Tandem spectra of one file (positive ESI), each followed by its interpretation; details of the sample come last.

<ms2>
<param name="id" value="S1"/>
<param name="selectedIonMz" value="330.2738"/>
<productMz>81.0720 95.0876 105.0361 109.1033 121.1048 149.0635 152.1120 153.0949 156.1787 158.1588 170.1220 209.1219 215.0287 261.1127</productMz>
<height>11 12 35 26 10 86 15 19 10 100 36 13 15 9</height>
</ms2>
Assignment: No confident match or formula. It comes off at 269 s.

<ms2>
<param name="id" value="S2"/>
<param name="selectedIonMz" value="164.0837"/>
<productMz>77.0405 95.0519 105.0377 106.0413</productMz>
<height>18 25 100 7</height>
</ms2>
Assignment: Tentative formulas, best first: C5H14N3OS+ (score 0.09, explains 64%). It comes off at 270 s.

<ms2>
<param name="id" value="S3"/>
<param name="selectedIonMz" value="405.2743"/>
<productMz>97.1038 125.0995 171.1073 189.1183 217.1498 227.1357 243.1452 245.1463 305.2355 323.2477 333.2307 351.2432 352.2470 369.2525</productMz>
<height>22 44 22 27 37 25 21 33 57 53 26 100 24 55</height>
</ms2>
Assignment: Precursor loses 2 H2O to 369.2525, 3 H2O to 351.2432. It comes off at 278 s.

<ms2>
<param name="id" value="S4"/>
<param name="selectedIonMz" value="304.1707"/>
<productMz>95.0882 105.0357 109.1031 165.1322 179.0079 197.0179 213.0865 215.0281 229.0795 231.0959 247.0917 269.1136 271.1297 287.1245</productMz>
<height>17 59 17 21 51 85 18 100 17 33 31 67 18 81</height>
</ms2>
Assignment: By mass alone: 109.1031 C8H13+. It comes off at 280 s.

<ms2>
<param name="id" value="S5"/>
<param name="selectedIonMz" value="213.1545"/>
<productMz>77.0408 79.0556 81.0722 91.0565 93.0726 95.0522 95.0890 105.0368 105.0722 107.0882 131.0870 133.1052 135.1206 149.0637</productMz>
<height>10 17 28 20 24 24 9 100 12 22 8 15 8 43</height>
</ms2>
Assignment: No annotation. It comes off at 280 s.

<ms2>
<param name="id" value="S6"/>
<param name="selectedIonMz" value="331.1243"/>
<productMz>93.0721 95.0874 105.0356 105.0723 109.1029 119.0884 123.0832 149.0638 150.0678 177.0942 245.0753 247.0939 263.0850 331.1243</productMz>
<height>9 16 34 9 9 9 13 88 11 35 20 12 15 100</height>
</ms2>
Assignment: By mass alone: 109.1029 C8H13+, 95.0874 C7H11+. It comes off at 286 s.

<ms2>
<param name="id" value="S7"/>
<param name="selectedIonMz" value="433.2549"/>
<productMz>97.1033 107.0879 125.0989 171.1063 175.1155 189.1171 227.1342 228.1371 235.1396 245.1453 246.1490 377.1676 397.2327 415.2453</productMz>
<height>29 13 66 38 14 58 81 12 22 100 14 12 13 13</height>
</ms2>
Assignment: Precursor loses H2O to 415.2453, 2 H2O to 397.2327. It comes off at 287 s.

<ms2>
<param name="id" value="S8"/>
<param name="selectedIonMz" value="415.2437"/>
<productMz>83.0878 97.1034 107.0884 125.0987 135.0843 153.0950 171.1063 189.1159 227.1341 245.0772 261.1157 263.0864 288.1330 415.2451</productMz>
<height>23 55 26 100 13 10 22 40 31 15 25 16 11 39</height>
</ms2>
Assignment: Unknown. It comes off at 288 s.

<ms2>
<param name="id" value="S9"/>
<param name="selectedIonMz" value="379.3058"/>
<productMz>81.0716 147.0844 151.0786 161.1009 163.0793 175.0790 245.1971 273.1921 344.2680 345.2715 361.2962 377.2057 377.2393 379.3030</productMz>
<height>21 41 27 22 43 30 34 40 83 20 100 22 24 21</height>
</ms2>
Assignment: Precursor loses H2O to 361.2962, H2O + NH3 to 344.2680. By mass alone: 81.0716 C6H9+. It comes off at 290 s.

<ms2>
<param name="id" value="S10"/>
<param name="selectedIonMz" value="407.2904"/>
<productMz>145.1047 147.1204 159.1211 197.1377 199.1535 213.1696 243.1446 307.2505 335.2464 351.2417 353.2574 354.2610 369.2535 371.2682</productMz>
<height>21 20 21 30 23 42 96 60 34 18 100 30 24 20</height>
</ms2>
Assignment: Precursor loses 2 H2O to 371.2682, 3 H2O to 353.2574. It comes off at 292 s.

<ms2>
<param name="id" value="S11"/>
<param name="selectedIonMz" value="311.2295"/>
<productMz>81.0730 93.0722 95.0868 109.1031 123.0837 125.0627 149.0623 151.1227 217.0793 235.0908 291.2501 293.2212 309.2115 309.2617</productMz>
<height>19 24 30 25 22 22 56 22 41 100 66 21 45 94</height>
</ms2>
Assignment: Precursor loses H2O to 293.2212. By mass alone: 109.1031 C8H13+, 95.0868 C7H11+. It comes off at 296 s.

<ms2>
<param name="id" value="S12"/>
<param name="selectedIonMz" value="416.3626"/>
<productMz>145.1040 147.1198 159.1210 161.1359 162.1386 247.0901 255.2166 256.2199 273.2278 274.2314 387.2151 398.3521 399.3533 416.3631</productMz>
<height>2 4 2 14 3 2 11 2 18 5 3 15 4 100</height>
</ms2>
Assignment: Precursor loses H2O to 398.3521. It comes off at 298 s.

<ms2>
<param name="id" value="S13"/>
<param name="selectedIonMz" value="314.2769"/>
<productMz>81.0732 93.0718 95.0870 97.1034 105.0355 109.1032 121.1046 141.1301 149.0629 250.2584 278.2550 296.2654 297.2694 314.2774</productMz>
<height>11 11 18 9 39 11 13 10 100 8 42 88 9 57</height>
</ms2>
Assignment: Precursor loses H2O to 296.2654, 2 H2O to 278.2550. By mass alone: 109.1032 C8H13+, 95.0870 C7H11+, 93.0718 C7H9+. It comes off at 299 s.

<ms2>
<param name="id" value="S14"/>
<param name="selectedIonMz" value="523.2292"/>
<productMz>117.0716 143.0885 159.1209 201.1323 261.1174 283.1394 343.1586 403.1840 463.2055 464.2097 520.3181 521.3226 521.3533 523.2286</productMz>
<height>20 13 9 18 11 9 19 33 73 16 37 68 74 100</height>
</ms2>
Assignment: Ion formula probably C28H36NaO8+. This ion alone may not settle the call. It comes off at 300 s.

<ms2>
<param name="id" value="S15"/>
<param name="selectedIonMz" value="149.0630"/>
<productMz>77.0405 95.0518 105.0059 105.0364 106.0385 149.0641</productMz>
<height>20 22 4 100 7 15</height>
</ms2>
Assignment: Tentative formulas, best first: C6H13O2S+ (score 0.34, explains 61%). It comes off at 306 s.

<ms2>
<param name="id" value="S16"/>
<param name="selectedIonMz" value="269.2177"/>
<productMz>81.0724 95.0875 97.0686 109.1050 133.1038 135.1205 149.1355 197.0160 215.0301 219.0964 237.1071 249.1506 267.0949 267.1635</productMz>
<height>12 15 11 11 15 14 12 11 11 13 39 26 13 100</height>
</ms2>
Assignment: Not annotated. It comes off at 306 s.

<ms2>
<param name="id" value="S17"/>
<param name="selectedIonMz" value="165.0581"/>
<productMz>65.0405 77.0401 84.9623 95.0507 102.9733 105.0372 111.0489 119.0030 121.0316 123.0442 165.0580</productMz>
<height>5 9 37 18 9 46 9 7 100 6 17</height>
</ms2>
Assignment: Precursor loses C2H4O2 to 105.0372. By mass alone: 65.0405 C5H5+. It comes off at 308 s.

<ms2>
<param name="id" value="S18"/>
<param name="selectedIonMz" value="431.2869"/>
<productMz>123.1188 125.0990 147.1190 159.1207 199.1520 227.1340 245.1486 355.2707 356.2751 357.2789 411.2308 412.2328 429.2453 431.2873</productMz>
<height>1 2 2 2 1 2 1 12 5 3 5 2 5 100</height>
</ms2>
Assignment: By mass alone: 123.1188 C9H15+. It comes off at 313 s.

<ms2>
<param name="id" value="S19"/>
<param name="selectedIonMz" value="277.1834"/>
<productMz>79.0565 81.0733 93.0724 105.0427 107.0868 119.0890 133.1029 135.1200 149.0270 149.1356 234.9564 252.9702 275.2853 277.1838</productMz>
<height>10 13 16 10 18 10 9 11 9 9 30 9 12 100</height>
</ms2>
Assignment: By mass alone: 107.0868 C8H11+. It comes off at 314 s.

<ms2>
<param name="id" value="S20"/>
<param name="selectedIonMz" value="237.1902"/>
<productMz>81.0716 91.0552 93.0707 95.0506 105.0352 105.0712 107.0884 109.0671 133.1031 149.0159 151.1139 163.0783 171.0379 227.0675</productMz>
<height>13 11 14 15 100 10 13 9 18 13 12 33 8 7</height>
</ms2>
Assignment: Unassigned. It comes off at 317 s.

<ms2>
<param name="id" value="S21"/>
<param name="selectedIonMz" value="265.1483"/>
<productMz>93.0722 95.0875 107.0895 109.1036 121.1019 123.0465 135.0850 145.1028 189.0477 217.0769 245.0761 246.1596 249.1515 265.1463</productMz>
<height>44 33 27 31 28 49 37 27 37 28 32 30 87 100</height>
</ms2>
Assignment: By mass alone: 121.1019 C9H13+, 95.0875 C7H11+. It comes off at 318 s.

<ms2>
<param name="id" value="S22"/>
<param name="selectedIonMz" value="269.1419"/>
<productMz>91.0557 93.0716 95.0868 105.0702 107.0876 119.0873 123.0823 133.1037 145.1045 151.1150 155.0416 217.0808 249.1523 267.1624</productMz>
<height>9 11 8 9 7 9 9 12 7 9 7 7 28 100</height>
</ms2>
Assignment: Ion formula probably C14H21O5+. This scan alone may not settle the call. Some main peaks are unassigned, so the spectrum may be mixed. It comes off at 319 s.

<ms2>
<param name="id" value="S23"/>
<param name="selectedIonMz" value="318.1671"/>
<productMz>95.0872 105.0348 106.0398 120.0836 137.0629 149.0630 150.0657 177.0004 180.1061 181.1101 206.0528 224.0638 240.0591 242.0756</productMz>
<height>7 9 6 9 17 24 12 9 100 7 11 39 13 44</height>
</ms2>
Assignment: By mass alone: 95.0872 C7H11+. It comes off at 322 s.

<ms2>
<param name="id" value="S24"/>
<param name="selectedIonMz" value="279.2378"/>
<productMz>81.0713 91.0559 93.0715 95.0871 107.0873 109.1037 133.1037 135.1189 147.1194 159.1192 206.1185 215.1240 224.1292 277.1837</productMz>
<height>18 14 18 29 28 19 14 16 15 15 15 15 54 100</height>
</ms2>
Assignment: No annotation. It comes off at 326 s.

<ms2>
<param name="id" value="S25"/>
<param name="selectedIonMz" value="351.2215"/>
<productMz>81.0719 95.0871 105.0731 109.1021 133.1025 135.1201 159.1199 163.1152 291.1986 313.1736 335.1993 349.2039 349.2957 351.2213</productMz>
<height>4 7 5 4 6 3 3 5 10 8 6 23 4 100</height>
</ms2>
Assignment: Ion formula probably C20H31O5+. This scan alone may not settle the call. It comes off at 328 s.

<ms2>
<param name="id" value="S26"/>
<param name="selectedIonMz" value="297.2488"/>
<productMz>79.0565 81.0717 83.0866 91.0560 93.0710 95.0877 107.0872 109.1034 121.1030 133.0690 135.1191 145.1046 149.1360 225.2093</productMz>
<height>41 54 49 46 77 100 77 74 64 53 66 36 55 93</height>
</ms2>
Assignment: By mass alone: 93.0710 C7H9+, 83.0866 C6H11+, 81.0717 C6H9+. It comes off at 328 s.

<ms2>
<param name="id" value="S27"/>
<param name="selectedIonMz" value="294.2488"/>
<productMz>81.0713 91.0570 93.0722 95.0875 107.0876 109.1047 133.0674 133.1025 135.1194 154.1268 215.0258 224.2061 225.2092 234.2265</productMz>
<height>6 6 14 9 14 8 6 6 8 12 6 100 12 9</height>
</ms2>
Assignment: By mass alone: 81.0713 C6H9+. It comes off at 329 s.

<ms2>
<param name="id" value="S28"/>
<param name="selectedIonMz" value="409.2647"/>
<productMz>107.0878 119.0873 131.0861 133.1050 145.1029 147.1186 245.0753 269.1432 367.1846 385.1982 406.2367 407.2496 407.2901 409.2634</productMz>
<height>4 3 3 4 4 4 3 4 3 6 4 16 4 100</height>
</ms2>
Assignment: No confident match or formula. It comes off at 330 s.

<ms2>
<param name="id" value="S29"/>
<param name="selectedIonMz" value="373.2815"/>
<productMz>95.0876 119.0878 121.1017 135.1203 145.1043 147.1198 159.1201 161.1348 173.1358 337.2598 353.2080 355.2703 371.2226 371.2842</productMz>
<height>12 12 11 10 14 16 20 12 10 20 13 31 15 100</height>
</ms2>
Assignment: Precursor loses H2O to 355.2703, 2 H2O to 337.2598. It comes off at 332 s.

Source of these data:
Species: Homo sapiens
Mass spectrometer: impact
Run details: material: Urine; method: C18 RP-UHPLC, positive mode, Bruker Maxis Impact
Dataset: SEED - Disease-associated microbial species, for disease diagnosis and preventionof Type I diabetes
Keywords: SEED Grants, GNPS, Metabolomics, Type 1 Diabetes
